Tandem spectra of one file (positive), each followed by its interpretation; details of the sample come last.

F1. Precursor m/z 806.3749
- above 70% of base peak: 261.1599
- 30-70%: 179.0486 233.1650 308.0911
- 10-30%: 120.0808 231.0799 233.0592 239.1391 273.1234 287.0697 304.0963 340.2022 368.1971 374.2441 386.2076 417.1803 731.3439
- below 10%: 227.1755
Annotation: Precursor loses C2H5NO2 to 731.3439. Retention time: 261 s.

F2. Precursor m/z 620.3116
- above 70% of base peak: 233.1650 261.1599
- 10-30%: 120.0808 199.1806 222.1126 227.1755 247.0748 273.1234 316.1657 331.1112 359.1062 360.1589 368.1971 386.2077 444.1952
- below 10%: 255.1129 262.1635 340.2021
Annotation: Likely formula C30H45N5O7S ([M+H]+, ion C30H46N5O7S+). (p = 0.87). Retention time: 262 s.

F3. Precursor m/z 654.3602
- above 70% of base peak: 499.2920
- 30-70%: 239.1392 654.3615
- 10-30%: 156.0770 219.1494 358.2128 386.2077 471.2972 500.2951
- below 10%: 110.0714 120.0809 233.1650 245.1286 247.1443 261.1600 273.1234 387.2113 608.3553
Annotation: Fragments: 499.2920 C27H39N4O5+, 471.2972 C26H39N4O4+, 239.1392 C12H19N2O3+, 156.0770 C6H10N3O2+. Likely formula C33H47N7O7 ([M+H]+, ion C33H48N7O7+). (p = 0.87). Retention time: 262 s.

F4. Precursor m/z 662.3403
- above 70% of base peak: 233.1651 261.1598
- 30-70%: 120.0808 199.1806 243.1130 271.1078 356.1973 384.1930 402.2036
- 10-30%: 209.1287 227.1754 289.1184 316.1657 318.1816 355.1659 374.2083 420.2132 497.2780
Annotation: Unassigned. Retention time: 263 s.

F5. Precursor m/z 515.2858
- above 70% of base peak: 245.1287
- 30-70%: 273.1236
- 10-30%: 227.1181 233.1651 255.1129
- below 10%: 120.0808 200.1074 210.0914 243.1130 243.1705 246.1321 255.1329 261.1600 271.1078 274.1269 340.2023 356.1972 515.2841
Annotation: Likely formula C27H38N4O6 ([M+H]+, ion C27H39N4O6+). (p = 0.86). Retention time: 264 s.

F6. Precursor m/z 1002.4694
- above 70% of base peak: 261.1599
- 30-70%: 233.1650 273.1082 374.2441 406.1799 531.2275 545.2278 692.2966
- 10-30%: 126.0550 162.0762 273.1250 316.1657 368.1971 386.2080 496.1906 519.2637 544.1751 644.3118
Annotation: By mass alone: 126.0550 C6H8NO2+. Retention time: 265 s.

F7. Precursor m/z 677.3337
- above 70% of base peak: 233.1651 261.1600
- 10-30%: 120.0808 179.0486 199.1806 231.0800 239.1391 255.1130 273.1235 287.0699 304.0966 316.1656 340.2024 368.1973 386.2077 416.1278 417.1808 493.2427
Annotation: Best ion formula, uncertain: C32H49N6O8S+. (p = 0.72). Retention time: 265 s.

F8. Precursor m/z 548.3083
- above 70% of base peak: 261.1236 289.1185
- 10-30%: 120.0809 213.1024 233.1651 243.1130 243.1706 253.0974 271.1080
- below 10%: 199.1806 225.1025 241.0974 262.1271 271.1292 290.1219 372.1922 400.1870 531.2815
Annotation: Best ion formula, uncertain: C27H42N5O7+. (p = 0.57). Retention time: 267 s.

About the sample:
Source: Streptomyces sp.
Mass spectrometer: Q Exactive
Method: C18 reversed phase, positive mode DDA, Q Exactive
Material: culture extract
Medium: ISP-2 agar
Time: 14 days
Extract: methanol
Dataset: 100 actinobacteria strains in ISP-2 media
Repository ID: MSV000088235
